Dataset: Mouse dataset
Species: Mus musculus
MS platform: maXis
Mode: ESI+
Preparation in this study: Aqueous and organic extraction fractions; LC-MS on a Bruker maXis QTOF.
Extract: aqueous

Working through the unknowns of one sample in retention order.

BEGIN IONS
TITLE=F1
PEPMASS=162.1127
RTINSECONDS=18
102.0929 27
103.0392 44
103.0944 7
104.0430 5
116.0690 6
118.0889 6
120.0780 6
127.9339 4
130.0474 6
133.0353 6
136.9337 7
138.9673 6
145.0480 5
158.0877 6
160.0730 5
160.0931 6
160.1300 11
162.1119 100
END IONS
The ion is C7H16NO3+.

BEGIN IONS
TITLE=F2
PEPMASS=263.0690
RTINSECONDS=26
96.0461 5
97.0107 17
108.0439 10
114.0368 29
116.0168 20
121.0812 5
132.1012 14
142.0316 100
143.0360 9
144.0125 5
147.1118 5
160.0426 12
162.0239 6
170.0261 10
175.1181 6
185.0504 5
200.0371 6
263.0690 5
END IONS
C9H15N2O5S+; most likely C9H14N2O5S as [M+H]+. No structure assigned.
Annotated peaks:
m/z 263.0690 C9H15N2O5S+ (precursor)
m/z 200.0371 C8H10NO3S+
m/z 170.0261 C7H8NO2S+
m/z 160.0426 C6H10NO2S+
m/z 147.1118 C6H15N2O2+
m/z 142.0316 C6H8NOS+
m/z 132.1012 C6H14NO2+
m/z 116.0168 C4H6NOS+
m/z 114.0368 C5H8NS+
m/z 108.0439 C6H6NO+
m/z 97.0107 C5H5S+

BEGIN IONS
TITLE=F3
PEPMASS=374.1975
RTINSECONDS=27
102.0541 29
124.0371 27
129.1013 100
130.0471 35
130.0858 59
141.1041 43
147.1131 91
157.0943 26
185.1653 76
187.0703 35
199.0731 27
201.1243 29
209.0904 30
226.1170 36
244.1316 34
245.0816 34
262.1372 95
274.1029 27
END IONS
Small ions: 102.0541 C4H8NO2+.

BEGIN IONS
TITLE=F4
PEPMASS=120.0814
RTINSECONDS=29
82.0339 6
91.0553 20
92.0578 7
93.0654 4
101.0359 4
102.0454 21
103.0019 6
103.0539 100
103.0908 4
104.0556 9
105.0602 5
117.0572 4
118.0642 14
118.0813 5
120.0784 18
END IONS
Ion formula probably C8H10N+. This scan alone may not settle the call.
Annotated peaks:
m/z 103.0539 C8H7+

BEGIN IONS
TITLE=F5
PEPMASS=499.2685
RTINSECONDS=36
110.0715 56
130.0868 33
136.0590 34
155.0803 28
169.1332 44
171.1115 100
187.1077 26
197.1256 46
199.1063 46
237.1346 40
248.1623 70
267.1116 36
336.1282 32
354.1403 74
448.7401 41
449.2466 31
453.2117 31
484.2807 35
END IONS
Small ions: 130.0868 C6H12NO2+.

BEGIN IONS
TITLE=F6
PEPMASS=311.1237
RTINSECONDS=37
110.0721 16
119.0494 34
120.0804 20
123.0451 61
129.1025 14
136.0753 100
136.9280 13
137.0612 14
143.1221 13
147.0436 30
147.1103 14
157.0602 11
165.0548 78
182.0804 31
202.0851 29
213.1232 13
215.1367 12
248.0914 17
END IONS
[M+H]+ of C14H18N2O6, probably Glutamyltyrosine, NC(CCC(=O)NC(Cc1ccc(O)cc1)C(=O)O)C(=O)O. Class: Carboxylic acids and derivatives.
Candidates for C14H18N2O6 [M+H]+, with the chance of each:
Glutamyltyrosine, NC(CCC(=O)NC(Cc1ccc(O)cc1)C(=O)O)C(=O)O (0.89)
not listed (0.11)
Annotated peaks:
m/z 248.0914 C13H14NO4+
m/z 213.1232 C10H17N2O3+
m/z 202.0851 C12H12NO2+
m/z 182.0804 C9H12NO3+
m/z 165.0548 C9H9O3+
m/z 157.0602 C6H9N2O3+
m/z 147.0436 C9H7O2+
m/z 136.0753 C8H10NO+ tyrosine immonium
m/z 123.0451 C7H7O2+
m/z 120.0804 C8H10N+ phenylalanine immonium
m/z 119.0494 C8H7O+

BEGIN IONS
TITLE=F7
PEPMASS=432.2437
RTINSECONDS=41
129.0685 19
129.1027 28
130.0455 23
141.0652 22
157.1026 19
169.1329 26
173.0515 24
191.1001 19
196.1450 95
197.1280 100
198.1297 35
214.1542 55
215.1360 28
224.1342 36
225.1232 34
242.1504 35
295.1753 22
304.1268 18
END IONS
C18H34N5O7+; most likely C18H33N5O7 as [M+H]+. No structure assigned. This scan alone may not settle the call.
Candidates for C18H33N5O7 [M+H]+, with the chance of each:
CC(C)CC(NC(=O)C(N)CCC(N)=O)C(=O)NC(C)C(=O)NC(C(=O)O)C(C)O (in silico) (0.10)
CCC(C)C(NC(=O)C(N)CCC(N)=O)C(=O)NC(C)C(=O)NC(C(=O)O)C(C)O (in silico) (0.05)
not listed (0.85)
Annotated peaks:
m/z 242.1504 C11H20N3O3+
m/z 225.1232 C11H17N2O3+
m/z 224.1342 C6H18N5O4+
m/z 214.1542 C10H20N3O2+
m/z 197.1280 C10H17N2O2+
m/z 196.1450 C10H18N3O+
m/z 169.1329 C9H17N2O+
m/z 141.0652 C6H9N2O2+
m/z 129.0685 C10H9+

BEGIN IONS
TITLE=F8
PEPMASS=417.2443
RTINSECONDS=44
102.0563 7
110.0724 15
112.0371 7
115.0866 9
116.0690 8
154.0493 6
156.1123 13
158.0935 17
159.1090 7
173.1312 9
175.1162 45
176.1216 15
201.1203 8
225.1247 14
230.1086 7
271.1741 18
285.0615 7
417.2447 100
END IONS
C17H33N6O6+; most likely C17H32N6O6 as [M+H]+. No structure assigned. This scan alone may not settle the call.
Annotated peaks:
m/z 417.2447 C17H33N6O6+ (precursor)
m/z 271.1741 C12H23N4O3+
m/z 173.1312 C13H17+
m/z 156.1123 C7H14N3O+
m/z 154.0493 C7H8NO3+
m/z 115.0866 C5H11N2O+

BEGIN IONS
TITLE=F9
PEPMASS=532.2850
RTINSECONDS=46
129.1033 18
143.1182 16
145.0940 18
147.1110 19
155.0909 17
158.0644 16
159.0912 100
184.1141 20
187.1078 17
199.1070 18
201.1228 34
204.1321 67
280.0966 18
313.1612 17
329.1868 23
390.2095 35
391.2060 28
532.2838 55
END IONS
Tentatively CC(N)C(=O)NC(C)C(=O)NC(Cc1c[nH]c2ccccc12)C(=O)NCC(=O)NC(CCCCN)C(=O)O or a related isomer (C25H37N7O6, [M+H]+). This scan alone may not settle the call.
Candidates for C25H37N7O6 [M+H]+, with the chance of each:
CC(N)C(=O)NC(C)C(=O)NC(Cc1c[nH]c2ccccc12)C(=O)NCC(=O)NC(CCCCN)C(=O)O (0.58)
not listed (0.42)
Annotated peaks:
m/z 532.2838 C25H38N7O6+ (precursor)
m/z 391.2060 C18H27N6O4+
m/z 390.2095 C14H28N7O6+
m/z 313.1612 C12H21N6O4+
m/z 280.0966 C17H14NO3+
m/z 201.1228 C9H17N2O3+
m/z 199.1070 C9H15N2O3+
m/z 187.1078 C8H15N2O3+
m/z 159.0912 C10H11N2+
m/z 143.1182 C7H15N2O+

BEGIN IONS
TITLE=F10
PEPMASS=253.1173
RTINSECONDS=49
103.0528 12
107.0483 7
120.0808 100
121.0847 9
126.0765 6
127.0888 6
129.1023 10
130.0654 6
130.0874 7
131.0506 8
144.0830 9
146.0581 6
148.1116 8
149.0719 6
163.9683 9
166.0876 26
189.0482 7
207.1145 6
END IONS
C12H17N2O4+; most likely C12H16N2O4 as [M+H]+. No structure assigned.
Annotated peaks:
m/z 148.1116 C10H14N+
m/z 130.0654 C9H8N+
m/z 120.0808 C8H10N+
m/z 107.0483 C7H7O+
m/z 103.0528 C8H7+

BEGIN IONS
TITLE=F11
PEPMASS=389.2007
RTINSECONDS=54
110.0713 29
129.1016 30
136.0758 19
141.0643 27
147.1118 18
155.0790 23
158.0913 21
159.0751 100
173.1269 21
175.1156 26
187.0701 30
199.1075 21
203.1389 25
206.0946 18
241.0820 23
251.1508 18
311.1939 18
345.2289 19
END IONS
Small ions: 147.1118 C6H15N2O2+.

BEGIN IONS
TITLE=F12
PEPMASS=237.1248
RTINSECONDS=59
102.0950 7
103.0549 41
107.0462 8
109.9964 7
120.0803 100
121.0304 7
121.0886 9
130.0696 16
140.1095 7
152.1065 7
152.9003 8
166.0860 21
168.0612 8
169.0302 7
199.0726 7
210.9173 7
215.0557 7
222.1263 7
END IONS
C12H17N2O3+; most likely C12H16N2O3 as [M+H]+. No structure assigned. Class: Carboxylic acids and derivatives.
Candidates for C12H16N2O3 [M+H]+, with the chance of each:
beta-Ala-Phe, NCCC(=O)NC(Cc1ccccc1)C(=O)O (0.15)
not listed (0.85)
Annotated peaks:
m/z 166.0860 C9H12NO2+
m/z 152.1065 C9H14NO+
m/z 120.0803 C8H10N+
m/z 103.0549 C8H7+

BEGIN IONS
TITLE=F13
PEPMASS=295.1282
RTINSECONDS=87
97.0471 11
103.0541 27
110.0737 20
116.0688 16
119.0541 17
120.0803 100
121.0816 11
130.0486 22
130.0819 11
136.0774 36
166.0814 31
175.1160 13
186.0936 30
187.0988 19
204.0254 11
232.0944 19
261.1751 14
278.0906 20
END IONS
C14H19N2O5+; most likely C14H18N2O5 as [M+H]+. No structure assigned.

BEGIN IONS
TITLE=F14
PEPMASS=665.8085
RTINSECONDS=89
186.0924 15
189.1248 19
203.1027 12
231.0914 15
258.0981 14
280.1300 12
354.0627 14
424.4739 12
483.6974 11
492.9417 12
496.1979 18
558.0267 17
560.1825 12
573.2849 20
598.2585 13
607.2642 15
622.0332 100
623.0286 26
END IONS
No annotation.

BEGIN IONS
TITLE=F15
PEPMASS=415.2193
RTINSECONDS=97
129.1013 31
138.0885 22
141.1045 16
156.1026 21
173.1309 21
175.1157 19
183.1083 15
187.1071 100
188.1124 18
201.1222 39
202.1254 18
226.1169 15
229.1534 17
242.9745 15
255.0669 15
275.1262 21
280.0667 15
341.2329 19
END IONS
Small ions: 156.1026 C8H14NO2+.

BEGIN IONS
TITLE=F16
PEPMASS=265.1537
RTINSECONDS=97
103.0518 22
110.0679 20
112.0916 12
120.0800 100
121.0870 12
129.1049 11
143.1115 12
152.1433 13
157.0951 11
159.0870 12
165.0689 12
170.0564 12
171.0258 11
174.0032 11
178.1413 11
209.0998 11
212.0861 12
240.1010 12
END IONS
Ion formula probably C14H21N2O3+. Much of the strong signal is not assigned to this ion.

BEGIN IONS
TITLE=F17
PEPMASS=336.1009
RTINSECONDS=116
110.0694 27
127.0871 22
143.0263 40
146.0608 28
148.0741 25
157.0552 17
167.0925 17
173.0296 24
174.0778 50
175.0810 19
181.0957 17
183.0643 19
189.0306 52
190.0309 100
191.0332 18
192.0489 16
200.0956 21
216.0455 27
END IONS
Ion formula probably C15H18N3O4S+. This scan alone may not settle the call.
Annotated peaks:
m/z 192.0489 C10H10NOS+
m/z 190.0309 C10H8NOS+
m/z 189.0306 C9H5N2O3+
m/z 183.0643 C9H11O4+
m/z 181.0957 C9H13N2O2+
m/z 148.0741 C9H10NO+
m/z 146.0608 C9H8NO+
m/z 143.0263 C5H7N2OS+
m/z 127.0871 C6H11N2O+

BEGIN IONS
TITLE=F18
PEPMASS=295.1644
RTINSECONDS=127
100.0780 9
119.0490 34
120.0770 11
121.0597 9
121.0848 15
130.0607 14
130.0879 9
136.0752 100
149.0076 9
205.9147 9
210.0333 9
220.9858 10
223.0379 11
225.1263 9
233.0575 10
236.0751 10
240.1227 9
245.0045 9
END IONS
Tentatively H-Tyr-Ile-OH, CCC(C)C(NC(=O)C(N)Cc1ccc(O)cc1)C(=O)O or a related isomer (C15H22N2O4, [M+H]+).
Annotated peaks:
m/z 240.1227 C12H18NO4+
m/z 136.0752 C8H10NO+
m/z 121.0848 C5H13O3+
m/z 121.0597 C3H9N2O3+
m/z 119.0490 C8H7O+

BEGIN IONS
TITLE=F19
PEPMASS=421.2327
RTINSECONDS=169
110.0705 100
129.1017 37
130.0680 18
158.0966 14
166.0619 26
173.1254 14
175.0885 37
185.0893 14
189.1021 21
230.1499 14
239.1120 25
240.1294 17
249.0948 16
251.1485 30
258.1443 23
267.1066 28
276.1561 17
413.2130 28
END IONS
Small ions: 158.0966 C11H12N+.

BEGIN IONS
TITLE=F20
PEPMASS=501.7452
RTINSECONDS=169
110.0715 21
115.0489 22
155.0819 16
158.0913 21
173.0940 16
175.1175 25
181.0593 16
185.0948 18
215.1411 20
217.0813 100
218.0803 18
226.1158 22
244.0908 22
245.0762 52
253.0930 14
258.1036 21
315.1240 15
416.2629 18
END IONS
Small ions: 115.0489 C4H7N2O2+.

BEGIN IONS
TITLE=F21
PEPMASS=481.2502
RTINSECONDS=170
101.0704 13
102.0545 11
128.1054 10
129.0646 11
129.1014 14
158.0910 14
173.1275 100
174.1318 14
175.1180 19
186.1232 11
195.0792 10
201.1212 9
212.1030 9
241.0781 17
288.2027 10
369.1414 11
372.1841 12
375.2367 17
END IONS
Ranked ion formulas (unconfirmed): C19H37N4O10+ (score 0.09, explains 91%). Small ions: 102.0545 C4H8NO2+, 101.0704 C4H9N2O+.

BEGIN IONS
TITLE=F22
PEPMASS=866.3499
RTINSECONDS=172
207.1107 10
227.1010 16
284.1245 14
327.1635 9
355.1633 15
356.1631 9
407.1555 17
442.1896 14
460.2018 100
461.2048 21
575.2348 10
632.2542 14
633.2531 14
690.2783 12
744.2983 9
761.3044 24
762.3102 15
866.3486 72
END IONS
Ion formula probably C36H52N9O16+.
Annotated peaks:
m/z 866.3486 C36H52N9O16+ (precursor)
m/z 762.3102 C30H48N7O16+
m/z 761.3044 C33H45N8O13+

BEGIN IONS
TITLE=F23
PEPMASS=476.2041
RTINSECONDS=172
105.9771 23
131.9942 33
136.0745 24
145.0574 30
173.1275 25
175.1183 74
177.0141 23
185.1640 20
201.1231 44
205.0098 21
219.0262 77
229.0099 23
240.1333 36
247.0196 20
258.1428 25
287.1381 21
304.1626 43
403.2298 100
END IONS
Unknown.

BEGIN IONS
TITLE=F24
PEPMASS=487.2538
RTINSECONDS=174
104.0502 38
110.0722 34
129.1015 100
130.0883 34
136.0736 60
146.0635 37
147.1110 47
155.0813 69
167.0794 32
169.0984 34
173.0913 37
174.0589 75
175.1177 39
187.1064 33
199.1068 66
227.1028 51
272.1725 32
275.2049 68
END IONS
Small ions: 104.0502 C7H6N+.

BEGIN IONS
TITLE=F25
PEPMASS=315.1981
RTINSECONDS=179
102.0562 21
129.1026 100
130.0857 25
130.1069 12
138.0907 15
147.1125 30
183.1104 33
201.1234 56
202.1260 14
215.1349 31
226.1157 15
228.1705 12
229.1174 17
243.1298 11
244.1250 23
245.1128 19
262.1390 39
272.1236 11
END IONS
Unknown.
